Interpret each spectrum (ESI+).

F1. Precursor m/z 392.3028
peak(329.2336, 237) C18H33O5+ (C2H9NO lost)
peak(311.2237, 518) C18H31O4+ (C2H11NO2 lost)
peak(293.2127, 1000) C18H29O3+ (C2H13NO3 lost)
peak(275.2018, 674) C18H27O2+
peak(151.1119, 145) C10H15O+
peak(145.1022, 130) C11H13+
peak(133.1016, 130) C10H13+
peak(127.0760, 120) C7H11O2+
peak(125.0965, 124) C8H13O+
peak(123.0811, 256) C8H11O+
peak(121.1019, 168) C9H13+
peak(119.0863, 180) C9H11+
peak(109.0654, 187) C7H9O+
peak(107.0860, 213) C8H11+
peak(105.0704, 172) C8H9+
peak(99.0811, 187) C6H11O+
peak(99.0450, 123) C5H7O2+
peak(97.0650, 174) C6H9O+
peak(95.0861, 257) C7H11+
peak(93.0704, 214) C7H9+
peak(91.0545, 143) C7H7+
peak(85.0651, 128) C5H9O+
peak(83.0858, 110) C6H11+
peak(81.0703, 231) C6H9+
peak(79.0544, 193) C6H7+
peak(71.0495, 123) C4H7O+
peak(69.0703, 144) C5H9+
peak(67.0547, 263) C5H7+
Which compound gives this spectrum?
Tentative composition C20H42NO6+. RT = 295 s

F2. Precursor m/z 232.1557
peak(174.1285, 44)
peak(157.0870, 53) C8H13O3+ (C3H9NO lost)
peak(137.0972, 121) C9H13O+ (C2H9NO3 lost)
peak(125.0606, 58) C7H9O2+
peak(123.0810, 123) C8H11O+
peak(115.0760, 70) C6H11O2+
peak(109.1018, 99) C8H13+
peak(101.0601, 131) C5H9O2+
peak(99.0445, 314) C5H7O2+
peak(97.0653, 1000) C6H9O+
peak(95.0860, 220) C7H11+
peak(79.0545, 80) C6H7+
peak(69.0702, 69) C5H9+
peak(67.0546, 46) C5H7+
peak(59.0498, 44) C3H7O+
peak(57.0339, 67) C3H5O+
peak(55.0547, 59) C4H7+
Best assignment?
C11H22NO4+; most likely C11H18O4 as [M+NH4]+. No structure assigned. A better scan would help confirm this. RT = 304 s

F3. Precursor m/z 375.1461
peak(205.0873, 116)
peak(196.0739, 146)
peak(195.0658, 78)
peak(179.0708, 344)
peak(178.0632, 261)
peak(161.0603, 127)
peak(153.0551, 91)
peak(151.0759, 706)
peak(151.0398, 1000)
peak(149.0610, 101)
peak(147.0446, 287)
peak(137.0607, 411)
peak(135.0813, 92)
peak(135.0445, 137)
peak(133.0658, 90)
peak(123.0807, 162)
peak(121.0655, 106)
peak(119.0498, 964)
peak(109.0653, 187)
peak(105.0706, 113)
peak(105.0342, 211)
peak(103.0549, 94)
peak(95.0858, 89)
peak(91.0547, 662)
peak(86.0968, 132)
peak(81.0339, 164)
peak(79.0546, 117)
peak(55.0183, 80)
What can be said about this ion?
Small ions: 86.0968 C5H12N+, 55.0183 C3H3O+. Formula: undetermined. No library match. RT = 279 s

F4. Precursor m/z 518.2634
peak(267.0874, 618) C13H15O6+
peak(249.0758, 98) C13H13O5+
peak(147.0662, 86) C6H11O4+
peak(129.0554, 221) C6H9O3+
peak(127.0398, 77) C6H7O3+
peak(123.0446, 73) C7H7O2+
peak(111.0446, 45) C6H7O2+
peak(109.0290, 40) C6H5O2+
peak(105.0341, 1000) C7H5O+
peak(97.0290, 135) C5H5O2+
peak(85.0289, 491) C4H5O2+
peak(83.0495, 82) C5H7O+
peak(81.0340, 56) C5H5O+
peak(71.0495, 560) C4H7O+
peak(69.0339, 67) C4H5O+
peak(57.0340, 67) C3H5O+
Which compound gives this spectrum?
C24H40NO11+; most likely C24H36O11 as [M+NH4]+. No structure assigned. A better scan would help confirm this. RT = 313 s

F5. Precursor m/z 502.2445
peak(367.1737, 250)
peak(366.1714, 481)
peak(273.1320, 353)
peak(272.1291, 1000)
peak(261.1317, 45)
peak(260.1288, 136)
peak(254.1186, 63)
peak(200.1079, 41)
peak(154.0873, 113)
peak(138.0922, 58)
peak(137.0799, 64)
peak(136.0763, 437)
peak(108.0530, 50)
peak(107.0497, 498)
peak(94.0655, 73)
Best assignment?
Tentative composition C30H33N2O5+. What was isolated is the M+1 isotope of that ion. RT = 286 s

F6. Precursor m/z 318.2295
peak(283.1557, 118)
peak(255.1613, 78) C14H23O4+ (C2H9NO lost)
peak(157.0869, 651) C8H13O3+
peak(139.0764, 82) C8H11O2+
peak(137.0968, 58) C9H13O+
peak(135.1176, 73) C10H15+
peak(133.9826, 50)
peak(125.0606, 88) C7H9O2+
peak(123.0813, 129) C8H11O+
peak(116.0443, 51)
peak(115.0760, 212) C6H11O2+
peak(113.0604, 75) C6H9O2+
peak(111.0445, 101) C6H7O2+
peak(109.1018, 126) C8H13+
peak(109.0654, 144) C7H9O+
peak(107.0863, 85) C8H11+
peak(105.0706, 63) C8H9+
peak(101.0603, 148) C5H9O2+
peak(99.0446, 1000) C5H7O2+
peak(97.0653, 566) C6H9O+
peak(95.0860, 142) C7H11+
peak(93.0704, 58) C7H9+
peak(81.0702, 89) C6H9+
peak(79.0546, 69) C6H7+
peak(73.0654, 81) C4H9O+
peak(69.0702, 48) C5H9+
peak(57.0340, 86) C3H5O+
peak(55.0547, 74) C4H7+
Best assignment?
Tentative composition C16H32NO5+. A better scan would help confirm this. RT = 303 s

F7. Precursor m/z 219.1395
peak(219.1390, 716) precursor
peak(191.1074, 98) C12H15O2+ (C2H4 lost)
peak(177.0920, 1000) C11H13O2+ (C3H6 lost)
peak(164.0841, 282)
peak(163.0760, 169) C10H11O2+ (C4H8 lost)
peak(159.0815, 50) C11H11O+ (C3H8O lost)
peak(149.0964, 83) C10H13O+ (C4H6O lost)
peak(149.0605, 202) C9H9O2+ (C5H10 lost)
peak(135.0811, 73) C9H11O+ (C5H8O lost)
peak(135.0446, 153) C8H7O2+ (C6H12 lost)
peak(131.0864, 51) C10H11+ (C4H8O2 lost)
peak(121.0656, 206) C8H9O+ (C6H10O lost)
peak(107.0495, 79) C7H7O+
Identity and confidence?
Composition C14H19O2+; not identified further. A better scan would help confirm this. RT = 279 s.
Candidates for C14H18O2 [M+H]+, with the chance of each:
- 2,2,7,7-tetramethyl-3,6-dihydrofuro[3,2-g][1]benzofuran, CC1(C)Cc2ccc3c(c2O1)OC(C)(C)C3 (0.11)
- 3,8-dimethyl-2,3,4,7,8,9-hexahydropyrano[2,3-g]chromene, CC1COc2cc3c(cc2C1)OCC(C)C3 (0.05)
- 2,2-dimethyl-7-(2-methylprop-2-enoxy)-3H-1-benzofuran, C=C(C)COc1cccc2c1OC(C)(C)C2 (0.04)
- none of these (0.80)

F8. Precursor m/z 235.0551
peak(129.0124, 378) C4H5N2OS+
peak(107.0497, 1000) C7H7O+
peak(86.0969, 570)
peak(79.0545, 45) C6H7+
Best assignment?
Tentative composition C11H11N2O2S+. RT = 280 s

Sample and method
Sample origin: Mus musculus
MS platform: Q Exactive
Study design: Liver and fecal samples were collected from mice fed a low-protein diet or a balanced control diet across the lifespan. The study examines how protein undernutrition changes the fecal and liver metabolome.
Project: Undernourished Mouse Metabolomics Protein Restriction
Tags: mouse fecal metabolome, undernourished mice
Accession: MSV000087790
